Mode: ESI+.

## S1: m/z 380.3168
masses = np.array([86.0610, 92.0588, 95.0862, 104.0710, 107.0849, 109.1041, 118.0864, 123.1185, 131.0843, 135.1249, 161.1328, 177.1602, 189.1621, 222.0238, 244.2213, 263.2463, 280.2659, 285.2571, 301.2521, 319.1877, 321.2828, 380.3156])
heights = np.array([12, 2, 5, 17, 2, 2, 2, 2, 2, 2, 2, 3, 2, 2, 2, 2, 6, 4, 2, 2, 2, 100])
Likely formula C23H41NO3 ([M+H]+, ion C23H42NO3+). Observed at 4.1 min.
Assigned peaks: 95.0862 C7H11+; 104.0710 C4H10NO2+; 107.0849 C8H11+; 118.0864 C5H12NO2+; 131.0843 C10H11+; 161.1328 C12H17+; 285.2571 C21H33+ (C2H9NO3 lost); 301.2521 C21H33O+ (C2H9NO2 lost); 380.3156 C23H42NO3+ (precursor)

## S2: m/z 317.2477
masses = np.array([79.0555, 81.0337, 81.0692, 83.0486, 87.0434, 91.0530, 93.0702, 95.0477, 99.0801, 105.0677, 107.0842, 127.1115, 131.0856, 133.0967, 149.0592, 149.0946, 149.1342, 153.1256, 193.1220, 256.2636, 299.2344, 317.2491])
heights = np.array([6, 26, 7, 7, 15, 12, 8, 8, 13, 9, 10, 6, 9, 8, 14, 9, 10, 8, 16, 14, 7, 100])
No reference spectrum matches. Formula: undetermined. Fragments with one fitting formula: 131.0856 C10H11+, 127.1115 C8H15O+, 93.0702 C7H9+, 87.0434 C4H7O2+, 81.0692 C6H9+, 81.0337 C5H5O+. Observed at 3.9 min.

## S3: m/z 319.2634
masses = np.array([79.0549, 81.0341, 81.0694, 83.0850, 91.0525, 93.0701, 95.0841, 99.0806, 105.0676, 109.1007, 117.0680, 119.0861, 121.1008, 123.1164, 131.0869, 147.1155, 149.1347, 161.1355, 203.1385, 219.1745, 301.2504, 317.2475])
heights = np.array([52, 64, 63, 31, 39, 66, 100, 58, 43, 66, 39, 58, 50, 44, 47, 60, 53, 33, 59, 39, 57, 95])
The ion is C21H35O2+. Observed at 3.9 min.

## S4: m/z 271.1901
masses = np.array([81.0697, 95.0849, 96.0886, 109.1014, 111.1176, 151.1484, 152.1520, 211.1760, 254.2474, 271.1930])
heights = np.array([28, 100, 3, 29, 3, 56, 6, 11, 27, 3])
Likely formula C15H26O4 ([M+H]+, ion C15H27O4+). Observed at 3.8 min.
Chance of each structure for C15H26O4 [M+H]+: [(Z)-2-acetyloxyundec-5-enyl] acetate, CCCCCC=CCCC(COC(C)=O)OC(C)=O (0.08); CC(=O)OCCC1C(C)(C)CCCC1(C)OC(C)=O (0.04); CCCCCC=CCC(CCOC(C)=O)OC(C)=O (in silico) (0.03); other (0.85)
Assigned peaks: 81.0697 C6H9+; 95.0849 C7H11+; 109.1014 C8H13+; 151.1484 C11H19+; 271.1930 C15H27O4+ (precursor)

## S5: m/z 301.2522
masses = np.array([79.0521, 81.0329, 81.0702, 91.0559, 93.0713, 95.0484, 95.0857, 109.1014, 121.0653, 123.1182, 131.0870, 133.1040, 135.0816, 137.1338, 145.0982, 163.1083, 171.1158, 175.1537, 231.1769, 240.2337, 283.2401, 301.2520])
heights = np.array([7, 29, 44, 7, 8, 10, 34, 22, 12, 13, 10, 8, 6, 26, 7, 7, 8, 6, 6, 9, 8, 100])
The ion is C21H33O+. A better scan would help confirm this. Observed at 4.2 min.
Chance of each structure: Allylestrenol, C=CCC1(O)CCC2C3CCC4=CCCCC4C3CCC21C as [M+H]+ (0.30); CCC1(O)CCC2(C)C(=CCC3C4CC=CC4(C)CCC32)C1 as [M+H]+ (0.07); Pregnanetriol, CC(O)C1(O)CCC2C3CCC4CC(O)CCC4(C)C3CCC21C as [M+H-2H2O]+ (0.06); C=C1CCC2(C)C(CCC3C4CCC(C=O)C4(C)CCC32)C1 as [M+H]+ (0.04); other (0.53)
Assigned peaks: 81.0329 C5H5O+; 81.0702 C6H9+; 95.0484 C6H7O+; 95.0857 C7H11+; 109.1014 C8H13+; 121.0653 C8H9O+; 171.1158 C13H15+; 283.2401 C21H31+ (H2O lost); 301.2520 C21H33O+ (precursor)

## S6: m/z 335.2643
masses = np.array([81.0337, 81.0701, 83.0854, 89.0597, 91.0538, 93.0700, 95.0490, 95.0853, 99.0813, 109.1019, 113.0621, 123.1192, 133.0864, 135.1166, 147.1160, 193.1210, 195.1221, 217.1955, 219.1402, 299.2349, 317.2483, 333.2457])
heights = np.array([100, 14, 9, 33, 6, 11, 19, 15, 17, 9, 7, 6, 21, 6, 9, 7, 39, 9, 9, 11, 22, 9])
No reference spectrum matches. Formula: undetermined. Fragments with one fitting formula: 135.1166 C10H15+, 133.0864 C6H13O3+, 95.0853 C7H11+, 95.0490 C6H7O+, 93.0700 C7H9+, 91.0538 C7H7+, 89.0597 C4H9O2+, 83.0854 C6H11+, 81.0701 C6H9+, 81.0337 C5H5O+. Observed at 4.0 min.

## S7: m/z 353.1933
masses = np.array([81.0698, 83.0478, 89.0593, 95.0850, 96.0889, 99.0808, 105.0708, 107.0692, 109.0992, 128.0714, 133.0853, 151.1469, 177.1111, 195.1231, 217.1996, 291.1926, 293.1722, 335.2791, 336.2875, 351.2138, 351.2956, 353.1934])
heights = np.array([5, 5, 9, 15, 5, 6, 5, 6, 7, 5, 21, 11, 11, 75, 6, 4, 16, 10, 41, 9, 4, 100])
Ion formula probably C17H30NaO6+. A better scan would help confirm this. Observed at 4.0 min.
Assigned peaks: 81.0698 C6H9+; 89.0593 C4H9O2+; 95.0850 C7H11+; 99.0808 C6H11O+; 107.0692 C4H11O3+; 133.0853 C6H13O3+; 151.1469 C11H19+; 177.1111 C8H17O4+; 195.1231 C8H19O5+; 291.1926 C16H28NaO3+ (CH2O3 lost); 293.1722 C15H26NaO4+ (C2H4O2 lost); 353.1934 C17H30NaO6+ (precursor)

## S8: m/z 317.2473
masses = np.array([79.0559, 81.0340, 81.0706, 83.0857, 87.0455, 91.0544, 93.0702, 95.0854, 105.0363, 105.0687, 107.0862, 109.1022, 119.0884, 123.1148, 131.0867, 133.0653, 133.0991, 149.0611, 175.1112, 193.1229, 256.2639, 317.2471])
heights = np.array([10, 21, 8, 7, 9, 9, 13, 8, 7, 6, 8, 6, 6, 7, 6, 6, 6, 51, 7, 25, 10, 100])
The ion is C21H33O2+. Observed at 3.9 min.

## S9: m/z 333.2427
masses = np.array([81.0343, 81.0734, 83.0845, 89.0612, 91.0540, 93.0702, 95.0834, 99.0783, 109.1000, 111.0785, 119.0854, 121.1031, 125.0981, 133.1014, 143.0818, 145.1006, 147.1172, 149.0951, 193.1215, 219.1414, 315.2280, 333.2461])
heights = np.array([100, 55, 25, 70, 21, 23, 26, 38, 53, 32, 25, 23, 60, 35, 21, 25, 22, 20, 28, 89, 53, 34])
Ion formula probably C21H33O3+. Much of the strong signal is not assigned to this ion. Observed at 4.1 min.

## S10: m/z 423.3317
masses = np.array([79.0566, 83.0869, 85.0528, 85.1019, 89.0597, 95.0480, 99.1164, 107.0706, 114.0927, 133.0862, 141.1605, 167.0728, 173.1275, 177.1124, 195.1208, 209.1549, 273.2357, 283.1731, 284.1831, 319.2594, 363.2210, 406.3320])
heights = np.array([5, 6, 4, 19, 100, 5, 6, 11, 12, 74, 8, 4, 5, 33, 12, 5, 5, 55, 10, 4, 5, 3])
Tentatively CCCCCCCCCCOCCOCCOCCOCCOCCOCCO or a related isomer (C22H46O7, [M+H]+). Observed at 3.9 min.
Chance of each structure for C22H46O7 [M+H]+: CCCCCCCCCCOCCOCCOCCOCCOCCOCCO (0.60); CCCCCC(CCC)COCCOCCOCCOCCOCCOCCO (0.05); other (0.35)
Assigned peaks: 85.1019 C6H13+; 89.0597 C4H9O2+; 99.1164 C7H15+; 107.0706 C4H11O3+; 133.0862 C6H13O3+; 177.1124 C8H17O4+; 283.1731 C12H27O7+

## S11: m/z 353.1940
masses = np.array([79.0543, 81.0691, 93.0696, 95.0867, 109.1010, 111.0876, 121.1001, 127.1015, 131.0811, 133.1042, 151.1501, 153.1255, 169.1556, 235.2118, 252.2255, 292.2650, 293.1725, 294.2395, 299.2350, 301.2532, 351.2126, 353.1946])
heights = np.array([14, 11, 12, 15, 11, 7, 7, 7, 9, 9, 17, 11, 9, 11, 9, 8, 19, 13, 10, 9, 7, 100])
Ion formula probably C17H30NaO6+. A better scan would help confirm this. Observed at 3.8 min.

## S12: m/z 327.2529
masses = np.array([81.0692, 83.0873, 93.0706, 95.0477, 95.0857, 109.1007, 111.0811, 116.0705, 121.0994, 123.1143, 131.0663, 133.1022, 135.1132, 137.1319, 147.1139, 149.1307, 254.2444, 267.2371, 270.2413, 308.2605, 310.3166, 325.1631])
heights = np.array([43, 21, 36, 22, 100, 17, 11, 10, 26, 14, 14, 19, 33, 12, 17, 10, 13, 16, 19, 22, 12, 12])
The ion is C19H35O4+. Observed at 4.1 min.

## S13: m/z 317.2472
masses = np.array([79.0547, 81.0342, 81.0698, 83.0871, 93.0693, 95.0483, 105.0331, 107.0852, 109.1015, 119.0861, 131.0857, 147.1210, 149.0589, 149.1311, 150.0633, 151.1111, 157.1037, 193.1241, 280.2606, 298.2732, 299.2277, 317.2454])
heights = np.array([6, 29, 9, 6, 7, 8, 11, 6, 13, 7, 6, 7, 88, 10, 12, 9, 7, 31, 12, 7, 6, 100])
The ion is C21H33O2+. A better scan would help confirm this. Observed at 3.9 min.
Assigned peaks: 79.0547 C6H7+; 81.0342 C5H5O+; 81.0698 C6H9+; 93.0693 C7H9+; 95.0483 C6H7O+; 105.0331 C7H5O+; 107.0852 C8H11+; 109.1015 C8H13+; 119.0861 C9H11+; 131.0857 C10H11+; 149.0589 C9H9O2+; 151.1111 C10H15O+; 317.2454 C21H33O2+ (precursor)

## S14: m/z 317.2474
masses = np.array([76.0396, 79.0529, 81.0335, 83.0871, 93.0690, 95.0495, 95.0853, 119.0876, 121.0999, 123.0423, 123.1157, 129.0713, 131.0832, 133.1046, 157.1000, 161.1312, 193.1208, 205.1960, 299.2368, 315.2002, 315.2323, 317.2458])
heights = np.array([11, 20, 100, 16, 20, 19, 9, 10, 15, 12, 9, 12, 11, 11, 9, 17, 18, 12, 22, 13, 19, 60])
The ion is C21H33O2+. Observed at 4.0 min.

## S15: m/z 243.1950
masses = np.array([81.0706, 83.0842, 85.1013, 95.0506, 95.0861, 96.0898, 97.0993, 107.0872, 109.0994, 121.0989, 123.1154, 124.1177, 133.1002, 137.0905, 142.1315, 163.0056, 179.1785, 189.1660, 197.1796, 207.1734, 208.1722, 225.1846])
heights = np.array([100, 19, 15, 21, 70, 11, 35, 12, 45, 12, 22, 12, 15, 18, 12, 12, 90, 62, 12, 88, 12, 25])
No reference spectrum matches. Formula candidates: C14H27O3+, score 0.89. If right, neutral C14H26O3, [M+H]+. If C14H27O3+: main product ions: 225.1846 C14H25O2+, 207.1734 C14H23O+, 179.1785 C13H23+, 133.1002 C10H13+, 95.0861 C7H11+, 85.1013 C6H13+, 81.0706 C6H9+. Precursor loses H2O to 225.1846, 2 H2O to 207.1734, CH2O2 + H2O to 179.1785. Observed at 4.0 min.

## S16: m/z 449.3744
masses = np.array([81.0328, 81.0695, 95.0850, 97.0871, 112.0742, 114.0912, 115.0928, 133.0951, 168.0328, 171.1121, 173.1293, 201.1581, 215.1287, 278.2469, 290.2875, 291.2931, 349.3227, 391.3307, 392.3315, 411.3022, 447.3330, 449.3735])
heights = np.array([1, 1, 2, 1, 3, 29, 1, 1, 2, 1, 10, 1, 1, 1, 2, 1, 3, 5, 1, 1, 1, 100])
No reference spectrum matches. Formula: undetermined. Fragments with one fitting formula: 114.0912 C6H12NO+, 95.0850 C7H11+. Observed at 4.1 min.

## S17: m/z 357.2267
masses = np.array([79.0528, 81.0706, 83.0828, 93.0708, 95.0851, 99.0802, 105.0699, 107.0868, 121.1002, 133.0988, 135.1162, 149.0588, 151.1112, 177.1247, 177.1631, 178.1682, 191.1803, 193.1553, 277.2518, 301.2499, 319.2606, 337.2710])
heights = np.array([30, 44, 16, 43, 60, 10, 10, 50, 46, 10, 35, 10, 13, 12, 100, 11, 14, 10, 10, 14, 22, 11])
The ion is C19H33O6+. A better scan would help confirm this. Observed at 3.8 min.
Chance of each structure: CC1=C(CCC(C)OC2OC(CO)C(O)C(O)C2O)C(C)(C)CC(O)C1 as [M+H-H2O]+ (0.30); 5,7-Megastigmadien-9-ol glucoside, CC1=C(C=CC(C)OC2OC(CO)C(O)C(O)C2O)C(C)(C)CCC1 as [M+H]+ (0.04); other (0.66)
Assigned peaks: 81.0706 C6H9+; 95.0851 C7H11+; 99.0802 C6H11O+; 105.0699 C8H9+; 121.1002 C9H13+; 135.1162 C10H15+; 149.0588 C9H9O2+; 151.1112 C10H15O+; 177.1631 C13H21+

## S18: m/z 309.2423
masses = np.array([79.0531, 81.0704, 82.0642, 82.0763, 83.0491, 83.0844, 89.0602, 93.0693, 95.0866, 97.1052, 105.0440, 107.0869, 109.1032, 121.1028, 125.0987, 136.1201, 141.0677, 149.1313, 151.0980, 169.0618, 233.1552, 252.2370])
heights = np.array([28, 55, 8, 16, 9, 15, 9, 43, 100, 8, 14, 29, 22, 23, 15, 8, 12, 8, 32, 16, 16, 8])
The ion is C19H33O3+. A better scan would help confirm this. Observed at 4.0 min.

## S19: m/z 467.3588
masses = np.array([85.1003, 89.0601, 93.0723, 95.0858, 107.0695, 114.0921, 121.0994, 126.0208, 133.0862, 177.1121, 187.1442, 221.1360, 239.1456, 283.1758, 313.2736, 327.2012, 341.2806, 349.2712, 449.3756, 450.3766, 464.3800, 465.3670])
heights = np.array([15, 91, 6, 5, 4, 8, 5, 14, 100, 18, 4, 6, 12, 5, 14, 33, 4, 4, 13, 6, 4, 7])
Likely formula C24H50O8 ([M+H]+, ion C24H51O8+). Observed at 3.9 min.
Chance of each structure for C24H50O8 [M+H]+: CCCCCCCCCCOCCOCCOCCOCCOCCOCCOCCO (0.16); other (0.84)
Assigned peaks: 85.1003 C6H13+; 89.0601 C4H9O2+; 95.0858 C7H11+; 107.0695 C4H11O3+; 133.0862 C6H13O3+; 177.1121 C8H17O4+; 283.1758 C12H27O7+; 327.2012 C14H31O8+; 349.2712 C22H37O3+

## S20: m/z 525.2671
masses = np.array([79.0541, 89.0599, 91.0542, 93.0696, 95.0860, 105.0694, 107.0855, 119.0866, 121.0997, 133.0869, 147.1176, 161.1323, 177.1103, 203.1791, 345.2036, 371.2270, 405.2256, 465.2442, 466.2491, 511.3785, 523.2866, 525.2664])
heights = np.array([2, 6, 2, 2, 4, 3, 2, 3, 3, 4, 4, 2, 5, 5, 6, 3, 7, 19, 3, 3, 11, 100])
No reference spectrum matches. Formula: undetermined. Precursor loses C2H4O2 to 465.2442, C6H12O6 to 345.2036. Fragments with one fitting formula: 161.1323 C12H17+, 107.0855 C8H11+, 105.0694 C8H9+, 95.0860 C7H11+, 93.0696 C7H9+, 91.0542 C7H7+, 89.0599 C4H9O2+, 79.0541 C6H7+. Observed at 3.9 min.

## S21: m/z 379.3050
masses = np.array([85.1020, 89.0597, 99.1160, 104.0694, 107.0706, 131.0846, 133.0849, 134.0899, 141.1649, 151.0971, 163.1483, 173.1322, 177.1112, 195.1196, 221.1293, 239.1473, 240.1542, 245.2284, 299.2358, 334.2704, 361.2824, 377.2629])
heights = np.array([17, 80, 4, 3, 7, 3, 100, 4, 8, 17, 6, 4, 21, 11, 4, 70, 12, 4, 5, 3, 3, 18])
Likely formula C20H42O6 ([M+H]+, ion C20H43O6+). Observed at 3.9 min.
Chance of each structure for C20H42O6 [M+H]+: 2-[2-[2-[2-(2-decoxyethoxy)ethoxy]ethoxy]ethoxy]ethanol, CCCCCCCCCCOCCOCCOCCOCCOCCO (0.30); CCCCCCCCC(C)OCCOCCOCCOCCOCCO (0.17); CCCCCCC(C)CCOCCOCCOCCOCCOCCO (0.04); other (0.49)
Assigned peaks: 85.1020 C6H13+; 89.0597 C4H9O2+; 107.0706 C4H11O3+; 133.0849 C6H13O3+; 151.0971 C6H15O4+; 163.1483 C12H19+; 173.1322 C13H17+; 177.1112 C8H17O4+; 239.1473 C10H23O6+

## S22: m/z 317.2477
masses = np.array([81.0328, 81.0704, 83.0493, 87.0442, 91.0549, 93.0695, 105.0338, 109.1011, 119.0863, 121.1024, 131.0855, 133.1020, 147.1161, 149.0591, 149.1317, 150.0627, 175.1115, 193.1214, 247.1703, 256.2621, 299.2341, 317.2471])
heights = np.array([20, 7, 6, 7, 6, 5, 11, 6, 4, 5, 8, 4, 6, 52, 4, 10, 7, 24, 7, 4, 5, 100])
The ion is C21H33O2+. A better scan would help confirm this. Observed at 3.9 min.
Assigned peaks: 81.0328 C5H5O+; 81.0704 C6H9+; 83.0493 C5H7O+; 87.0442 C4H7O2+; 91.0549 C7H7+; 93.0695 C7H9+; 105.0338 C7H5O+; 109.1011 C8H13+; 131.0855 C10H11+; 147.1161 C11H15+; 149.0591 C9H9O2+; 149.1317 C11H17+; 175.1115 C12H15O+; 193.1214 C12H17O2+; 317.2471 C21H33O2+ (precursor)

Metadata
Organism or sample type: Homo sapiens
Instrument: maXis
Preparation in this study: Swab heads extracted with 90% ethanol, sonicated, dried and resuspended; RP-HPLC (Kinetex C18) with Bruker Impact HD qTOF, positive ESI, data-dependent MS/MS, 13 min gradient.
Extract: 90% ethanol
Material: feces (swab extract)
Method: RP C18 LC-MS/MS positive, maXis qTOF
Title: AMG 500 antibiotics 09222016
Keywords: Fecal, American Gut, antibiotic
Repository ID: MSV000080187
